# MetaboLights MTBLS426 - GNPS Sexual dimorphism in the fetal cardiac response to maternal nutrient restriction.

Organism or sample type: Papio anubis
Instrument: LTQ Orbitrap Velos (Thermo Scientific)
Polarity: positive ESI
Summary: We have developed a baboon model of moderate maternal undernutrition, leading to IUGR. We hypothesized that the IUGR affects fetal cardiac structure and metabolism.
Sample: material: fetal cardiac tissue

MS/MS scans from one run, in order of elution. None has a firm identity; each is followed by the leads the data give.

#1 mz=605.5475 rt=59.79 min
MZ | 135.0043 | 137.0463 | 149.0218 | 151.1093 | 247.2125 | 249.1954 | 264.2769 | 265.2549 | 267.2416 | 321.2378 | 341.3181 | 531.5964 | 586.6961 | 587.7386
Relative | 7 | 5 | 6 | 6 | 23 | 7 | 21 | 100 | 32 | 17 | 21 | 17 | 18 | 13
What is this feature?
Best ion formula, uncertain: C39H73O4+.

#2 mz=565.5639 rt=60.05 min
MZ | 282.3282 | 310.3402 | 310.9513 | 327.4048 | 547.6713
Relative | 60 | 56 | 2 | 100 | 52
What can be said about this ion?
Ion formula C36H73N2O2+; adduct and structure open. A better scan would help confirm this.

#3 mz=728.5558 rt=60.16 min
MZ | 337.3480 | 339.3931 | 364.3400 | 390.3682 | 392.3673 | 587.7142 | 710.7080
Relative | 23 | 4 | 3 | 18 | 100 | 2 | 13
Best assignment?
Ion formula C41H79NO7P+; adduct and structure open. A better scan would help confirm this.

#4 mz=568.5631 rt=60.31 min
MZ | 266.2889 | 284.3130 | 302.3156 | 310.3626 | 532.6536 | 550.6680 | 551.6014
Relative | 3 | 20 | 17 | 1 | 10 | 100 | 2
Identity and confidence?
Best ion formula, uncertain: C36H74NO3+. Much of the strong signal is not assigned to this ion.

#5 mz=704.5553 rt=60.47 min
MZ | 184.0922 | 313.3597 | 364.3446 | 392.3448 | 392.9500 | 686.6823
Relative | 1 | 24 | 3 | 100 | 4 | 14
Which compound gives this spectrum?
Ion formula C39H79NO7P+; adduct and structure open. A better scan would help confirm this.

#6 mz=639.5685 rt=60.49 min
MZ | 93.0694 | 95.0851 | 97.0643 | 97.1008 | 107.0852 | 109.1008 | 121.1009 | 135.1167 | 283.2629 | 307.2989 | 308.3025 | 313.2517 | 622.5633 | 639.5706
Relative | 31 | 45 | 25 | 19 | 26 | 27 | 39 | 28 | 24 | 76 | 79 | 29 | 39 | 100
ann | C7H9+ | C7H11+ | C6H9O+ | C7H13+ | C8H11+ | C8H13+ | C9H13+ | C10H15+ | C18H35O2+ | C21H39O+ | - | C22H33O+ | - | precursor
Identity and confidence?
Best ion formula, uncertain: C43H75O3+. A better scan would help confirm this.

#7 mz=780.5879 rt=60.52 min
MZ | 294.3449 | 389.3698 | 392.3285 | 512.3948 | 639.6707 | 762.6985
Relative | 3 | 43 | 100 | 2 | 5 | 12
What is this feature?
Best ion formula, uncertain: C45H83NO7P+. Class: Glycerophospholipids.

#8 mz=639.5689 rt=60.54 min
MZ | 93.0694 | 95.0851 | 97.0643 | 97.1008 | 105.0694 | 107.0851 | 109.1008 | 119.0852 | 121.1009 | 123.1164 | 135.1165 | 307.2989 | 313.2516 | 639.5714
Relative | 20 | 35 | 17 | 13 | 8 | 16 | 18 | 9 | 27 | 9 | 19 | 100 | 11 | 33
ann | C7H9+ | C7H11+ | C6H9O+ | C7H13+ | C8H9+ | C8H11+ | C8H13+ | C9H11+ | C9H13+ | C9H15+ | C10H15+ | C21H39O+ | C22H33O+ | precursor
Identity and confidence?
Best ion formula, uncertain: C43H75O3+.

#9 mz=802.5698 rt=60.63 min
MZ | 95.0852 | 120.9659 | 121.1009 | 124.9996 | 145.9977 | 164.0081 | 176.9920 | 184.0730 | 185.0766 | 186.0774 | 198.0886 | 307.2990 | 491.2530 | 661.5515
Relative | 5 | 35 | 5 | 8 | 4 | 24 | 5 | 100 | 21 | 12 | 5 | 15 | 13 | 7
ann | C7H11+ | - | C9H13+ | - | C2H6NNaO3P+ | C2H8NNaO4P+ | C3H7NaO5P+ | - | - | - | - | C21H39O+ | C25H41NaO6P+ | C43H74NaO3+
Best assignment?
Best ion formula, uncertain: C45H82NNaO7P+. Class: Glycerophospholipids.

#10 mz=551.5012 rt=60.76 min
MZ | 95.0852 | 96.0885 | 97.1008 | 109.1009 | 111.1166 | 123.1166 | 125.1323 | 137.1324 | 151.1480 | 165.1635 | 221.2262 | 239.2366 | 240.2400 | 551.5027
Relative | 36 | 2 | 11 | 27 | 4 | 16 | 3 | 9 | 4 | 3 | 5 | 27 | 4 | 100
ann | C7H11+ | - | C7H13+ | C8H13+ | C8H15+ | C9H15+ | C9H17+ | C10H17+ | C11H19+ | C12H21+ | C16H29+ | C16H31O+ | - | precursor
Which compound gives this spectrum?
Ion formula C35H67O4+; adduct and structure open. Class: Glycerolipids.

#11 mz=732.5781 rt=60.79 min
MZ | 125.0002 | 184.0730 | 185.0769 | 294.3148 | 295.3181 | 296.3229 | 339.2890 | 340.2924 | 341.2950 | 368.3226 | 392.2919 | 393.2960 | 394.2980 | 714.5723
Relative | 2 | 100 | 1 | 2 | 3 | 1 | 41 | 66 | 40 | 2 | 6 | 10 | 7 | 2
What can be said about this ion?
Best ion formula, uncertain: C41H81NO7P+. The selected precursor is its M+2 isotope peak.

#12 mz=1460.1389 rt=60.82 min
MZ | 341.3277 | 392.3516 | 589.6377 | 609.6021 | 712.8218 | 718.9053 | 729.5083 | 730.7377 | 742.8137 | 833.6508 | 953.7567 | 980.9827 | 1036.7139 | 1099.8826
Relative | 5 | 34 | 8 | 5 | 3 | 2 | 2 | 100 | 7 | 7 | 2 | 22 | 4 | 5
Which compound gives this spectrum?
Best ion formula, uncertain: C82H161N2O14P2+. This ion alone may not settle the call. Much of the strong signal is not assigned to this ion.

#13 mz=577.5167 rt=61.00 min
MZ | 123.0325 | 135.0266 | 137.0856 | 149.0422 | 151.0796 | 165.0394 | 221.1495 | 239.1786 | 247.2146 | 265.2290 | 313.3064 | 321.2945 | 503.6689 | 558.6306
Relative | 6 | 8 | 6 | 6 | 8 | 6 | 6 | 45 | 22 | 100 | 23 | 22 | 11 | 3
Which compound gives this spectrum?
Ion formula C37H69O4+; adduct and structure open. A better scan would help confirm this. Much of the strong signal is not assigned to this ion.

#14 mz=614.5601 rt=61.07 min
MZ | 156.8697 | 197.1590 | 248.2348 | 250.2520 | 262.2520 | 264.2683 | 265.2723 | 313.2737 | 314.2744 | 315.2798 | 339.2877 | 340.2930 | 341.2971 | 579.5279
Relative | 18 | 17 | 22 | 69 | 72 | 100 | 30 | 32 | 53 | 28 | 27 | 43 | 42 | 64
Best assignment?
Ion formula C37H74NO5+; adduct and structure open. The selected precursor is its M+2 isotope peak.

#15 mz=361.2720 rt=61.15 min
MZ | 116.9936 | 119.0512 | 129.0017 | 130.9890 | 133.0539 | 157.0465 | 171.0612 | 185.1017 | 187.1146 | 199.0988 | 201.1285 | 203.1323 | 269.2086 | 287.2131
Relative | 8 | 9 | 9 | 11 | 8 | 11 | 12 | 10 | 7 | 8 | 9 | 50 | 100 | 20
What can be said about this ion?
Ion formula C23H37O3+; adduct and structure open. A better scan would help confirm this. Much of the strong signal is not assigned to this ion.

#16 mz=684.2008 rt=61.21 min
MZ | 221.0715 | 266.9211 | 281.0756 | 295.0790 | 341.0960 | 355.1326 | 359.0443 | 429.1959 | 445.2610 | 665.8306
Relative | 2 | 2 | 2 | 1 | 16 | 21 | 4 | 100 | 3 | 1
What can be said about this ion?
Likely siloxane background ion. A better scan would help confirm this.

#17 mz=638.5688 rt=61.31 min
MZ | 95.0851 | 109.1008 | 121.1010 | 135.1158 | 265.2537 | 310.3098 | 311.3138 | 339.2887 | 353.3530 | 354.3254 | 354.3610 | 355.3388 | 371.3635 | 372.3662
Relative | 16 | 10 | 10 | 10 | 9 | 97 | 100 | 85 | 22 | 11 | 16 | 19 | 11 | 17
ann | C7H11+ | C8H13+ | C9H13+ | C10H15+ | - | C20H40NO+ | - | C21H39O3+ | - | - | - | - | - | -
What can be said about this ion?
Best ion formula, uncertain: C39H76NO5+.

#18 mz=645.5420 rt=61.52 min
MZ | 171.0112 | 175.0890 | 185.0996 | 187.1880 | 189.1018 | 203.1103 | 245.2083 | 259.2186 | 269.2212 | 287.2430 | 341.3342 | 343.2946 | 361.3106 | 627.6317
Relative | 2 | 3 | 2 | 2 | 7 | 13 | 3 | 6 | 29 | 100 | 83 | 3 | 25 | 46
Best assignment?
Ion formula C41H73O5+; adduct and structure open. A better scan would help confirm this. Much of the strong signal is not assigned to this ion.

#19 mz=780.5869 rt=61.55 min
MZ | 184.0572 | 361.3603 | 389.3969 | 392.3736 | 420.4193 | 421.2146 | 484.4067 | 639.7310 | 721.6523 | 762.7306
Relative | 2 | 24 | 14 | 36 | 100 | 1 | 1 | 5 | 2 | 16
ann | - | - | - | - | C28H54NO+ | - | - | - | - | -
What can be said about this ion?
Ion formula C45H83NO7P+; adduct and structure open. Class: Glycerophospholipids. A better scan would help confirm this.

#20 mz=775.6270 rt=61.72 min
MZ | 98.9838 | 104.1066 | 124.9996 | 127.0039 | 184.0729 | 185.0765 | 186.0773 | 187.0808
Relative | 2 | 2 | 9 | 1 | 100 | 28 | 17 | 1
ann | - | - | C2H6O4P+ | - | C5H15NO4P+ | - | - | -
Annotation?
Probably SM 38:1;O3, C43H88N2O7P, as [M]+.

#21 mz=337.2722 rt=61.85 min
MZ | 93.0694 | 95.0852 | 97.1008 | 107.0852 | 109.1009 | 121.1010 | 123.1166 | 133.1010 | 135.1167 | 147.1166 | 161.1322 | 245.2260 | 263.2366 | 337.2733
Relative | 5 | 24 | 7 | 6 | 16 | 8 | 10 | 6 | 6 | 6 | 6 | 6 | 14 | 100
ann | C7H9+ | C7H11+ | C7H13+ | C8H11+ | C8H13+ | C9H13+ | C9H15+ | C10H13+ | C10H15+ | C11H15+ | C12H17+ | C18H29+ | C18H31O+ | precursor
What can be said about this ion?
Probably MG 18:2, C21H38O4, as [M+H-H2O]+.

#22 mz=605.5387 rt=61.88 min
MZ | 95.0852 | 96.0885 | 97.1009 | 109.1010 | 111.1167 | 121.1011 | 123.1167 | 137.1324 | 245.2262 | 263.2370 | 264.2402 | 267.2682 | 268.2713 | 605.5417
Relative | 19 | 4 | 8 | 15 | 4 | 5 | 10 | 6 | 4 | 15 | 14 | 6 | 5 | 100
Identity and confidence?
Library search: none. No confident formula. By mass alone: 137.1324 C10H17+, 123.1167 C9H15+, 121.1011 C9H13+, 111.1167 C8H15+, 109.1010 C8H13+, 97.1009 C7H13+, 95.0852 C7H11+.

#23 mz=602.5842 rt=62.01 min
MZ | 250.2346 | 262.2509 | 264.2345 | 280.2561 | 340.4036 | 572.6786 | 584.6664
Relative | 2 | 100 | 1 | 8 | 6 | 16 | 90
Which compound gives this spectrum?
Ion formula C40H76NO2+; adduct and structure open. A better scan would help confirm this. Much of the strong signal is not assigned to this ion.

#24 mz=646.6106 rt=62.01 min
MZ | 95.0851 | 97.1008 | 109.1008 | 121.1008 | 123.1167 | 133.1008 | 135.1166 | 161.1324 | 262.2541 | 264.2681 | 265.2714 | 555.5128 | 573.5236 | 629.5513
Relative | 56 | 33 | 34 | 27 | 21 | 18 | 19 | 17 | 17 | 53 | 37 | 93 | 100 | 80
ann | C7H11+ | C7H13+ | C8H13+ | C9H13+ | C9H15+ | C10H13+ | C10H15+ | C12H17+ | - | C18H34N+ | - | - | C38H69O3+ | -
What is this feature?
Tentatively the lipid Cer 42:3;O2 (C42H79NO3, [M+H]+).

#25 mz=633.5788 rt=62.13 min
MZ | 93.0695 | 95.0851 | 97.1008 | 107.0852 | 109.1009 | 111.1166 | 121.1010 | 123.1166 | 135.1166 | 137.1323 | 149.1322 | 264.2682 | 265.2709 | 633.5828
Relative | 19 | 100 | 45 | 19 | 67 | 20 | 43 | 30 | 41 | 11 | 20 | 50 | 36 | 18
ann | C7H9+ | C7H11+ | C7H13+ | C8H11+ | C8H13+ | C8H15+ | C9H13+ | C9H15+ | C10H15+ | C10H17+ | C11H17+ | - | - | precursor
Which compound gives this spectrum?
Best ion formula, uncertain: C41H77O4+. A better scan would help confirm this.

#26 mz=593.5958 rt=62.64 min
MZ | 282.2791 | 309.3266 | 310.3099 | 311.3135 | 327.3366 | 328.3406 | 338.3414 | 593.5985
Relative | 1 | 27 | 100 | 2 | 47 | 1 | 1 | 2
ann | - | C20H41N2+ | C20H40NO+ | - | C20H43N2O+ | - | - | precursor
What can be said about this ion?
[M+H]+ of C38H76N2O2; probably CCCCCCCCCCCCCCCCCC(=O)NCCNC(=O)CCCCCCCCCCCCCCCCC or a near isomer.
Structure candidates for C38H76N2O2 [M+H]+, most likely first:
  CCCCCCCCCCCCCCCCCC(=O)NCCNC(=O)CCCCCCCCCCCCCCCCC 0.75
  other 0.25

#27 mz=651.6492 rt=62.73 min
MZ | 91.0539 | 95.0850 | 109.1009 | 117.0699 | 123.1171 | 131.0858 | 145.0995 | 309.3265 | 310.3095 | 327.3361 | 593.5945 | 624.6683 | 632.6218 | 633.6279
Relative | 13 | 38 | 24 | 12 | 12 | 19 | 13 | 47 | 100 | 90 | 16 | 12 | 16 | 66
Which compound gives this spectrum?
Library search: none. No confident formula. By mass alone: 131.0858 C10H11+, 123.1171 C9H15+, 117.0699 C9H9+, 109.1009 C8H13+, 95.0850 C7H11+, 91.0539 C7H7+.

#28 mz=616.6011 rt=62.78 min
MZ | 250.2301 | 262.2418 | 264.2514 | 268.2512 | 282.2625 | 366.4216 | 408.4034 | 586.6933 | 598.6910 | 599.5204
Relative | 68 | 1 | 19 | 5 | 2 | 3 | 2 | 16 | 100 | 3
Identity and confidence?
Ion formula C41H78NO2+; adduct and structure open. A better scan would help confirm this. Much of the strong signal is not assigned to this ion.

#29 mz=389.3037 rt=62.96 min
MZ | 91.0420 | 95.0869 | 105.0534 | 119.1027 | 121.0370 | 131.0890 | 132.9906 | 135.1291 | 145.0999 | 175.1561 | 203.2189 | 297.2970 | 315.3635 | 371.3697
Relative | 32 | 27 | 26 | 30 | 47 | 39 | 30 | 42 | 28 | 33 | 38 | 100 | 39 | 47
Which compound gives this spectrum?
Ion formula C25H41O3+; adduct and structure open. A better scan would help confirm this. Much of the strong signal is not assigned to this ion.
